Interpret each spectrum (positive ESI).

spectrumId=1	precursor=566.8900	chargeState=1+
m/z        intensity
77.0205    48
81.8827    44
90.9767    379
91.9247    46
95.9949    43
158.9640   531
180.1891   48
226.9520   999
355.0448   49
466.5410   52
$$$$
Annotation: Reads as inorganic or metal-containing ion. Estimated probability 0.80. Observed at 6.6 min.

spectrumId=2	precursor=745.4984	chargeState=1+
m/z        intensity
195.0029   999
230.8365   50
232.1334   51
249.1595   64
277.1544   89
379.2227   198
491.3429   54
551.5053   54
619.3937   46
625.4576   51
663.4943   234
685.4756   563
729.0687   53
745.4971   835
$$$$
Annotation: Fragment formulas: 685.4756 C36H71NaO8P+, 619.3937 C30H61NaO9P+, 551.5053 C35H67O4+, 379.2227 C16H37NaO6P+, 277.1544 C11H27NaO4P+, 195.0029 C3H9NaO6P+. Best ion formula, uncertain: C38H75NaO10P+. Estimated probability 0.54. Observed at 5.9 min.

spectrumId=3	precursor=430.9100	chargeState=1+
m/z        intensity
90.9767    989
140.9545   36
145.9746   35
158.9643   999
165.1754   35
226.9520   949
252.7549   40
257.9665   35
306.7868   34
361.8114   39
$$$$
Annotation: Reads as inorganic or metal-containing ion. Estimated probability 0.80. Observed at 6.4 min.

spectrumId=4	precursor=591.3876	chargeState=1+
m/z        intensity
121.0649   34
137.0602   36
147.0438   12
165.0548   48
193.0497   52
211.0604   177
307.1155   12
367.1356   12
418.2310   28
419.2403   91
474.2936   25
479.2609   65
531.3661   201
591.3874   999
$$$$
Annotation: Fragment formulas: 479.2609 C24H40NaO8+, 419.2403 C22H36NaO6+, 211.0604 C10H11O5+, 193.0497 C10H9O4+, 165.0548 C9H9O3+, 137.0602 C8H9O2+. C32H56NaO8+; most likely C32H56O8 as [M+Na]+. No structure assigned. Likely class: Carboxylic acids and derivatives. Estimated probability 0.88. Observed at 6.1 min.

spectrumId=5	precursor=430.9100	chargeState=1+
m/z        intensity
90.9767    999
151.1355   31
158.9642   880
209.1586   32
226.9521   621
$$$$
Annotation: Reads as inorganic or metal-containing ion. Estimated probability 0.80. Observed at 6.4 min.

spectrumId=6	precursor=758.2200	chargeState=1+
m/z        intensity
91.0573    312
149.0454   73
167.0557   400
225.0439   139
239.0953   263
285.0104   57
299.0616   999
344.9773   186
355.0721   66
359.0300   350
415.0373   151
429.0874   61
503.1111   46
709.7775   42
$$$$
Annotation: Reads as siloxane background ion. Estimated probability 0.95. Observed at 6.6 min.

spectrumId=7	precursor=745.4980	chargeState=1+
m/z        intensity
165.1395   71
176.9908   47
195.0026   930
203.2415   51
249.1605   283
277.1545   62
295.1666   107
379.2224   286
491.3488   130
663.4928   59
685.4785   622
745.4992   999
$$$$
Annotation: Fragments: 379.2224 C16H37NaO6P+, 195.0026 C3H9NaO6P+. Best ion formula, uncertain: C38H75NaO10P+. Estimated probability 0.54. Observed at 5.9 min.

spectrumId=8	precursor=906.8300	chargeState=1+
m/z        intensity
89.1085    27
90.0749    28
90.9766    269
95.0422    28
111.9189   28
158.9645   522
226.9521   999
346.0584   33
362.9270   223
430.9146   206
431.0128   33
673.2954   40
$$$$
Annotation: Likely salt cluster ion: C13H13O26Na14+. This scan alone may not settle the call. Estimated probability 0.87. Observed at 6.6 min.

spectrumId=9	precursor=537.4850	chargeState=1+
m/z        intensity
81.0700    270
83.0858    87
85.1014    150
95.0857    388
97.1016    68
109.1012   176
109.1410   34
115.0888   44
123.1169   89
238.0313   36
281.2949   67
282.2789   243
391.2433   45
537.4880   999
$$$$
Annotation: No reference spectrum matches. No formula scored well. Low-mass fragments fit 109.1012 C8H13+, 95.0857 C7H11+, 81.0700 C6H9+. Observed at 5.9 min.

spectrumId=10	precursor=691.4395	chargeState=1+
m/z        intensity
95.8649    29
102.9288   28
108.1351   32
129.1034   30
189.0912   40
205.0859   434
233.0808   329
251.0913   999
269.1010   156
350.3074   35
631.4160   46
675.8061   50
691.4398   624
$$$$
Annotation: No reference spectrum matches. Ranked ion formulas (unconfirmed): C37H64NaO10+, score 0.26. Observed at 6.1 min.

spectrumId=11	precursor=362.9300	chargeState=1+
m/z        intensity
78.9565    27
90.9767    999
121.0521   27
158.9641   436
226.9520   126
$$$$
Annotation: Likely salt cluster ion: C2H9O10SNa6+. Estimated probability 0.97. Observed at 6.3 min.

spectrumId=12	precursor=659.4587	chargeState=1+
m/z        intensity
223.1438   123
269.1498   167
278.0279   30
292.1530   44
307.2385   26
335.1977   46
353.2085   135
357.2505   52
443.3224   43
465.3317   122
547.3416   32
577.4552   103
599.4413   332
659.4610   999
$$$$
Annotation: Main product ions: 269.1498 C13H21N2O4+, 223.1438 C12H19N2O2+. C36H64N2NaO7+; most likely C36H64N2O7 as [M+Na]+. No structure assigned. Estimated probability 0.85. Observed at 5.9 min.

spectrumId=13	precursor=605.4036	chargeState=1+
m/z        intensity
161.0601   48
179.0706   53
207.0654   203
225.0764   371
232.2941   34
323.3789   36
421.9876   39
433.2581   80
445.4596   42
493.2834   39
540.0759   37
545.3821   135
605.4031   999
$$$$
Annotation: Fragments: 433.2581 C23H38NaO6+, 225.0764 C11H13O5+, 207.0654 C11H11O4+, 179.0706 C10H11O3+. Best ion formula, uncertain: C33H58NaO8+. Estimated probability 0.67. Observed at 6.2 min.

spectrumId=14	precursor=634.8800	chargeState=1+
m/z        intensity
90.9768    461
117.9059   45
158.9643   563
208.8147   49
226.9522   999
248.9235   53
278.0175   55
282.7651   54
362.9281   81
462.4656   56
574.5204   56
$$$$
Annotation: Reads as inorganic or metal-containing ion. Estimated probability 0.80. Observed at 6.6 min.

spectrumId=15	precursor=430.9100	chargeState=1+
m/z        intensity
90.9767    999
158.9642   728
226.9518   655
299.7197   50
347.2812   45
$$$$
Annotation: Reads as inorganic or metal-containing ion. Estimated probability 0.80. Observed at 6.2 min.

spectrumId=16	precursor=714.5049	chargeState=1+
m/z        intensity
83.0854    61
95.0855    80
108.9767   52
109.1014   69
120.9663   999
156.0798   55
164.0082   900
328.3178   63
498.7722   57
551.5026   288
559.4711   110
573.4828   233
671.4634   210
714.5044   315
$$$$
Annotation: Peaks explained: 671.4634 C35H69NaO8P+, 164.0082 C2H8NNaO4P+. Ion formula C37H74NNaO8P+; adduct and structure open. Likely class: Glycerophospholipids. Estimated probability 0.98. Observed at 6.1 min.

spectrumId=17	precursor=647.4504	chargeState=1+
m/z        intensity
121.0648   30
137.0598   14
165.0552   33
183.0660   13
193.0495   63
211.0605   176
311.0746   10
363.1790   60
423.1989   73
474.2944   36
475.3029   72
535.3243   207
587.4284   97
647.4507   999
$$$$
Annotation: Fragments: 535.3243 C28H48NaO8+, 475.3029 C26H44NaO6+, 423.1989 C20H32NaO8+, 211.0605 C10H11O5+. C36H64NaO8+; most likely C36H64O8 as [M+Na]+. No structure assigned. Likely class: Carboxylic acids and derivatives. Estimated probability 0.86. Observed at 6.6 min.

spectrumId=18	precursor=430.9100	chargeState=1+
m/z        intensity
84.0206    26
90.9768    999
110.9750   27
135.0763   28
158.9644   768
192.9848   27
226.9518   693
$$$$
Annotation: Reads as inorganic or metal-containing ion. Estimated probability 0.80. Observed at 6.7 min.

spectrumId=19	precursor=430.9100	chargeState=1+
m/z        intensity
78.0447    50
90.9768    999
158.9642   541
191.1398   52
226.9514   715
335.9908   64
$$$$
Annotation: Reads as inorganic or metal-containing ion. Estimated probability 0.80. Observed at 6.1 min.

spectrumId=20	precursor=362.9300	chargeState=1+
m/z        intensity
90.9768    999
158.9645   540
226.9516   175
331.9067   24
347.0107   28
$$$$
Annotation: Likely salt cluster ion: C2H9O10SNa6+. Estimated probability 0.97. Observed at 6.6 min.

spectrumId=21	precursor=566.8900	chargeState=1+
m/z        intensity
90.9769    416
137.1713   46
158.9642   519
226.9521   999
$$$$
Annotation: Reads as inorganic or metal-containing ion. Estimated probability 0.80. Observed at 6.4 min.

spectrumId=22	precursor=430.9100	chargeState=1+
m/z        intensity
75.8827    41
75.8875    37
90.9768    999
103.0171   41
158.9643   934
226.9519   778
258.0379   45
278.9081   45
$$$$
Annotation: Reads as inorganic or metal-containing ion. Estimated probability 0.80. Observed at 6.3 min.

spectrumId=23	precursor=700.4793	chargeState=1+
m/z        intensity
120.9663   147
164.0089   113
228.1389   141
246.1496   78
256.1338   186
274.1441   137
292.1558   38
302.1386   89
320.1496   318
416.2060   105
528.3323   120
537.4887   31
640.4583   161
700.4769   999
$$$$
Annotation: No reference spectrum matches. No formula scored well. Mass differences fit C2H4O2 to 640.4583. Observed at 6.1 min.

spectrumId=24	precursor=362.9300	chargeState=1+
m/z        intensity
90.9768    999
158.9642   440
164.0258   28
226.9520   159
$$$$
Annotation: Likely salt cluster ion: C2H9O10SNa6+. Estimated probability 0.97. Observed at 6.5 min.

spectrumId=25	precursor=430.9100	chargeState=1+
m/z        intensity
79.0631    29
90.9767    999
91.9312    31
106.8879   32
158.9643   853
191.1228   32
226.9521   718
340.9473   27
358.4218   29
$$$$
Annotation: Reads as inorganic or metal-containing ion. Estimated probability 0.80. Observed at 6.5 min.

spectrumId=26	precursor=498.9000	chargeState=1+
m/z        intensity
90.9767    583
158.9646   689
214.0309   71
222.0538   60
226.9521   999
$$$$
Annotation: Likely salt cluster ion: C7H3O10F6Na6+. Estimated probability 0.96. Observed at 6.8 min.

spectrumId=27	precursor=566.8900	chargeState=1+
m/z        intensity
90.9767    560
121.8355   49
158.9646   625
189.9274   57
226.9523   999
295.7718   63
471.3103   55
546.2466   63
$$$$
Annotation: Reads as inorganic or metal-containing ion. Estimated probability 0.80. Observed at 6.5 min.

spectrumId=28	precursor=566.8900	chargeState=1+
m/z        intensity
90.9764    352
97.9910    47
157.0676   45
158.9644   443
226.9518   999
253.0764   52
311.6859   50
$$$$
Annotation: Reads as inorganic or metal-containing ion. Estimated probability 0.80. Observed at 6.8 min.

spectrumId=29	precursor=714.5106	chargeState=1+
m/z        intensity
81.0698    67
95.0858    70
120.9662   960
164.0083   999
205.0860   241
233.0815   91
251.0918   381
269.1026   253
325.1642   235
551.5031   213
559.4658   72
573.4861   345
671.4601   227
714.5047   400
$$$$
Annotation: Assigned ions: 573.4861 C35H66NaO4+, 251.0918 C13H15O5+, 164.0083 C2H8NNaO4P+. C37H74NNaO8P+; most likely C37H74NO8P as [M+Na]+. No structure assigned. Likely class: Glycerophospholipids. Estimated probability 0.93. Observed at 6.0 min.

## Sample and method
Organism or sample type: Bacillus subtilis
Acquired on: Q Exactive
Study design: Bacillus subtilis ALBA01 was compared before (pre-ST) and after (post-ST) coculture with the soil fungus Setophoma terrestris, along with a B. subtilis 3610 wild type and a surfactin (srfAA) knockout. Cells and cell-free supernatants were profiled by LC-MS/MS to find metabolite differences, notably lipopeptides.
This injection: medium: LB
Data set: Bacilus subtilis fungus interaction II
Tags: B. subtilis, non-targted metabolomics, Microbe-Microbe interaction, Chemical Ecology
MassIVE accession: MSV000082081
